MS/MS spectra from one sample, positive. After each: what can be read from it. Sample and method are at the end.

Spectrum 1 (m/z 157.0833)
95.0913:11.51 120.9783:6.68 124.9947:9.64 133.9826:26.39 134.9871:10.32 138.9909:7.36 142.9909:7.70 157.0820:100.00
Reads as inorganic or metal-containing ion. This scan alone may not settle the call. RT 3.0 min.

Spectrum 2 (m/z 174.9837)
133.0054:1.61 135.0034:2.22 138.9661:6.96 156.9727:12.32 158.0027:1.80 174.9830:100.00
Reads as inorganic or metal-containing ion. This scan alone may not settle the call. RT 3.0 min.

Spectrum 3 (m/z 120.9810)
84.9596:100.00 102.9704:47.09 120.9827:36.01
Reads as inorganic or metal-containing ion. This scan alone may not settle the call. RT 3.1 min.

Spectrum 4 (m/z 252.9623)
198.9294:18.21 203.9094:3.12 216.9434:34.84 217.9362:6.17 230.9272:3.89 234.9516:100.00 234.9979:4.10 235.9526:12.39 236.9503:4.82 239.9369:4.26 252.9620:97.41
Reads as inorganic or metal-containing ion. RT 3.4 min.

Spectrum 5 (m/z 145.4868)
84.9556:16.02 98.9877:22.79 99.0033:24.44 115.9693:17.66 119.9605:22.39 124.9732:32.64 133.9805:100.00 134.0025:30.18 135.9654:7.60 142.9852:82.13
Reads as inorganic or metal-containing ion. RT 4.0 min.

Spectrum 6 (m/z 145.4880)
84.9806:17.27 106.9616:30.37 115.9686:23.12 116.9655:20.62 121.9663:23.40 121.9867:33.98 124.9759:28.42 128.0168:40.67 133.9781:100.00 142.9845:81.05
Reads as inorganic or metal-containing ion. RT 4.1 min.

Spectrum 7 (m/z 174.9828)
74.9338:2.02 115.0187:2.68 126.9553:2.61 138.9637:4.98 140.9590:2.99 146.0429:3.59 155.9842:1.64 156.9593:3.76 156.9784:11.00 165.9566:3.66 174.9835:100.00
Reads as inorganic or metal-containing ion. This scan alone may not settle the call. RT 4.1 min.

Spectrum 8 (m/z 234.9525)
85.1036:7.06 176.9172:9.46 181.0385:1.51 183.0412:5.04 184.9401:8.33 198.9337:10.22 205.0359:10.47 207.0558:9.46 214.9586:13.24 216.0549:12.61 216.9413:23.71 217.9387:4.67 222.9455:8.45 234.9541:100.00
Reads as inorganic or metal-containing ion. This scan alone may not settle the call. RT 4.1 min.

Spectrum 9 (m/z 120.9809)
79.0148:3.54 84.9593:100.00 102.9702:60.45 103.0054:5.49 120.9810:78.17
Reads as inorganic or metal-containing ion. This scan alone may not settle the call. RT 4.1 min.

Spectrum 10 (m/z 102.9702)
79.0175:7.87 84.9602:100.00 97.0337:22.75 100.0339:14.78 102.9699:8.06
Reads as inorganic or metal-containing ion. This scan alone may not settle the call. RT 4.1 min.

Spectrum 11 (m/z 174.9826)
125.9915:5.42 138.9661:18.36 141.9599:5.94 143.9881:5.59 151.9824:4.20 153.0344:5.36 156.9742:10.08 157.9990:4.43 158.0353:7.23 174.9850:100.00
Reads as inorganic or metal-containing ion. This scan alone may not settle the call. RT 4.1 min.

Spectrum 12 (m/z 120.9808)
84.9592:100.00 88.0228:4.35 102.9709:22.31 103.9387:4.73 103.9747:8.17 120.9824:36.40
Reads as calcium adduct ion (CaCH5O4+). This scan alone may not settle the call. RT 4.1 min.

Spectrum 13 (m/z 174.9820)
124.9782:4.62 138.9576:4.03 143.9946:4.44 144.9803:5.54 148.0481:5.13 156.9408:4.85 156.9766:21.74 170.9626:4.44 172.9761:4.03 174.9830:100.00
Reads as inorganic or metal-containing ion. This scan alone may not settle the call. RT 4.2 min.

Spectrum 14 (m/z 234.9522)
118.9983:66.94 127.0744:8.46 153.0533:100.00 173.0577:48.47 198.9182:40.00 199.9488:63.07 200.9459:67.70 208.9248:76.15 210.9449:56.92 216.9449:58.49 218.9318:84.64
Reads as inorganic or metal-containing ion. This scan alone may not settle the call. RT 4.2 min.

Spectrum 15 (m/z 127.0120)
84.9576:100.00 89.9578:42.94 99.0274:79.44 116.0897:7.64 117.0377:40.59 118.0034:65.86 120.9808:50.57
Reads as inorganic or metal-containing ion. This scan alone may not settle the call. RT 4.2 min.

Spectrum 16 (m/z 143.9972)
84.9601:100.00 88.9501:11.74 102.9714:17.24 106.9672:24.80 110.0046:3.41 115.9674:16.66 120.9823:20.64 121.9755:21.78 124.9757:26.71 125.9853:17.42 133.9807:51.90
Reads as inorganic or metal-containing ion. RT 4.2 min.

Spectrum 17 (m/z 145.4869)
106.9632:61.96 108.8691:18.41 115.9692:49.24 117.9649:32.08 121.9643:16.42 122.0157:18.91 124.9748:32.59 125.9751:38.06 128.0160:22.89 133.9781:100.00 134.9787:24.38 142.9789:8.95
Reads as inorganic or metal-containing ion. RT 4.3 min.

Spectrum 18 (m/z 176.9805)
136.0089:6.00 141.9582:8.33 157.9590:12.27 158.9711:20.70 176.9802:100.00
Ion formula probably C6H2NaO5+. This ion alone may not settle the call. RT 4.3 min.

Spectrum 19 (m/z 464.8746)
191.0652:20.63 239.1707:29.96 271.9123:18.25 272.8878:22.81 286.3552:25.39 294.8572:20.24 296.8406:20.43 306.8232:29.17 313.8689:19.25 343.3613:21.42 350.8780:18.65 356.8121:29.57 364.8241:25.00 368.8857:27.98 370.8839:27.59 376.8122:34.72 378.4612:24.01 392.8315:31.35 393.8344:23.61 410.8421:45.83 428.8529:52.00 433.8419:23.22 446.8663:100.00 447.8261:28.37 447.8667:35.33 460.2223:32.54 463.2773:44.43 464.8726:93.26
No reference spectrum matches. Formula: undetermined. Precursor loses H2O to 446.8663, 2 H2O to 428.8529, 3 H2O to 410.8421. RT 4.3 min.

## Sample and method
Organism or sample type: Homo sapiens
Instrument: maXis
Clinical group: healthy
Extract: ethanol-water 1:1
Material: facial skin swab
Method: C18 reverse phase, ESI positive, maXis
Data set: Shiseido skin samples
Tags: skin, beauty products
